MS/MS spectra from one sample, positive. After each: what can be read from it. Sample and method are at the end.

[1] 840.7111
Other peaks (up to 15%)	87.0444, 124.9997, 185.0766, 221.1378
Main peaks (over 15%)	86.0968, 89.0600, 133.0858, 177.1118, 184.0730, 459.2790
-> Small ions: 89.0600 C4H9O2+, 87.0444 C4H7O2+, 86.0968 C5H12N+. Commonly read as 89.0600 (polyethylene glycol unit), though other structures fit. RT = 4.3 min

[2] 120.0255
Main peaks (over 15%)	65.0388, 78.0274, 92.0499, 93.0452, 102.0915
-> Not annotated. RT = 4.3 min

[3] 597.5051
Other peaks (up to 15%)	87.0445 [C4H7O2+], 133.0858, 177.1119, 221.1382, 341.2648, 385.2897, 415.2534, 429.3186 [C22H46NaO6+ loss of C12H24]
Main peaks (over 15%)	89.0600, 597.5057 [C34H70NaO6+ precursor]
-> Likely formula C34H70O6 ([M+Na]+, ion C34H70NaO6+). This ion alone may not settle the call. RT = 4.3 min

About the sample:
Instrument: q-exactive plus
Run details: run type: pooled QC
Dataset: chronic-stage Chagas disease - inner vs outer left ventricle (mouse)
